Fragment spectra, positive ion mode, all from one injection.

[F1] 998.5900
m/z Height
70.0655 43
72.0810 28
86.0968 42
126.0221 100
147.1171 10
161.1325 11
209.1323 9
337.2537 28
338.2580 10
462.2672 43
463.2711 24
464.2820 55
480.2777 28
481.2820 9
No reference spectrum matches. No formula scored well. Low-mass fragments fit 161.1325 C12H17+, 147.1171 C11H15+, 86.0968 C5H12N+, 72.0810 C4H10N+, 70.0655 C4H8N+. Observed at 252 s.

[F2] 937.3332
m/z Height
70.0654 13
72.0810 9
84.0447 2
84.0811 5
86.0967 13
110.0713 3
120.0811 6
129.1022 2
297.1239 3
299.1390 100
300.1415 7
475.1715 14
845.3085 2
Ion C45H53N4O18+, likely [M+H]+ of C45H52N4O18; structure open. Estimated probability 0.89. Observed at 266 s.
Annotated peaks: 299.1390: C17H19N2O3+; 120.0811: C8H10N+; 86.0967: C5H12N+; 84.0811: C5H10N+; 72.0810: C4H10N+; 70.0654: C4H8N+
Structure candidates for C45H52N4O18 [M+H]+, most likely first: Bilirubin diglucuronide, C=CC1=C(C)C(=Cc2[nH]c(Cc3[nH]c(C=C4NC(=O)C(C)=C4C=C)c(C)c3CCC(=O)OC3OC(C(=O)O)C(O)C(O)C3O)c(CCC(=O)OC3OC(C(=O)O)C(O)C(O)C3O)c2C)NC1=O 27%; something else 73%

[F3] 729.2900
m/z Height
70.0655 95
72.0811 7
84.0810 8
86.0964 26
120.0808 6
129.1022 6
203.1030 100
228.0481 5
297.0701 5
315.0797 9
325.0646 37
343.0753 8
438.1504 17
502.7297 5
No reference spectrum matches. No formula scored well. Low-mass fragments fit 120.0808 C8H10N+, 86.0964 C5H12N+, 84.0810 C5H10N+, 72.0811 C4H10N+, 70.0655 C4H8N+. Observed at 259 s.

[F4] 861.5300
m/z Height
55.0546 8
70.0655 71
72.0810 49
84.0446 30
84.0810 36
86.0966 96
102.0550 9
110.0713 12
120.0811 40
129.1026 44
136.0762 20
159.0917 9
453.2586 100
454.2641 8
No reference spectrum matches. No formula scored well. Low-mass fragments fit 159.0917 C10H11N2+, 136.0762 C8H10NO+, 120.0811 C8H10N+, 110.0713 C5H8N3+, 102.0550 C4H8NO2+, 86.0966 C5H12N+, 84.0810 C5H10N+, 84.0446 C4H6NO+, 72.0810 C4H10N+, 70.0655 C4H8N+, 55.0546 C4H7+. Observed at 300 s.

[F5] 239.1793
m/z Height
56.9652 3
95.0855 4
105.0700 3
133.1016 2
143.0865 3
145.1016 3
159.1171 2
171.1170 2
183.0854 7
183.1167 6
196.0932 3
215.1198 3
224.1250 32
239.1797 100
Ion formula probably C18H23+. This spectrum alone may not be enough to confirm it. Observed at 315 s.

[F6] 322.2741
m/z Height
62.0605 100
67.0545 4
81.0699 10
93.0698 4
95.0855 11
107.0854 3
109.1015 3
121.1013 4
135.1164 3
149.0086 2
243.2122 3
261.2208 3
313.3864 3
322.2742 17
Tentatively the lipid NAE 18:3 (C20H35NO2, [M+H]+). Estimated probability 0.95. Observed at 324 s.
Annotated peaks: 322.2742: C20H36NO2+ (precursor); 95.0855: C7H11+; 93.0698: C7H9+; 81.0699: C6H9+; 62.0605: C2H8NO+

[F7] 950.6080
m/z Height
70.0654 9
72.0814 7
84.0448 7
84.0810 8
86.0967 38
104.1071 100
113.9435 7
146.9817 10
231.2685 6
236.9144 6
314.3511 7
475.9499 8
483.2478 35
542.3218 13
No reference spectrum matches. No formula scored well. Low-mass fragments fit 104.1071 C5H14NO+, 86.0967 C5H12N+, 84.0810 C5H10N+, 84.0448 C4H6NO+, 72.0814 C4H10N+, 70.0654 C4H8N+. Observed at 354 s.

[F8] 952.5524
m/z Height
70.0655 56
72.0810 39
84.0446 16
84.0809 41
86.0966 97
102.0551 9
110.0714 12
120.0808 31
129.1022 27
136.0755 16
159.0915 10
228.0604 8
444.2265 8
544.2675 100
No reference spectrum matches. No formula scored well. Low-mass fragments fit 159.0915 C10H11N2+, 120.0808 C8H10N+, 110.0714 C5H8N3+, 102.0551 C4H8NO2+, 86.0966 C5H12N+, 84.0809 C5H10N+, 84.0446 C4H6NO+, 72.0810 C4H10N+, 70.0655 C4H8N+. Observed at 319 s.

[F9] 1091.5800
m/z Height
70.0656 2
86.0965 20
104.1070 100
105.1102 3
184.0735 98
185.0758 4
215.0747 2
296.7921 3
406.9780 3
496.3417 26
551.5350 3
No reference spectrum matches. No formula scored well. Low-mass fragments fit 104.1070 C5H14NO+, 86.0965 C5H12N+. Observed at 370 s.

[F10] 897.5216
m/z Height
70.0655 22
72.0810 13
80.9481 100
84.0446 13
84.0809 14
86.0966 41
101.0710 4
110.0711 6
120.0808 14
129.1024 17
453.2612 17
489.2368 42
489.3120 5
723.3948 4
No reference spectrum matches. No formula scored well. Low-mass fragments fit 120.0808 C8H10N+, 110.0711 C5H8N3+, 86.0966 C5H12N+, 84.0809 C5H10N+, 84.0446 C4H6NO+, 72.0810 C4H10N+, 70.0655 C4H8N+. Observed at 316 s.

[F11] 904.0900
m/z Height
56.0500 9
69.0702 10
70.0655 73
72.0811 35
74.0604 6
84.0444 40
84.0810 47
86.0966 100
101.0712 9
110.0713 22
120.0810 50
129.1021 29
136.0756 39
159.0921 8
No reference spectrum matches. No formula scored well. Low-mass fragments fit 159.0921 C10H11N2+, 136.0756 C8H10NO+, 120.0810 C8H10N+, 110.0713 C5H8N3+, 101.0712 C4H9N2O+, 86.0966 C5H12N+, 84.0810 C5H10N+, 84.0444 C4H6NO+, 74.0604 C3H8NO+, 72.0811 C4H10N+, 70.0655 C4H8N+, 69.0702 C5H9+, 56.0500 C3H6N+. Observed at 306 s.

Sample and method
Source: Mus musculus
Acquired on: Q Exactive
This injection: extract: methanol-water (1:1); material: jejunum; method: reverse phase C18, positive ESI, Q Exactive
Project: ABX 3D Mouse Plates 1-16
MassIVE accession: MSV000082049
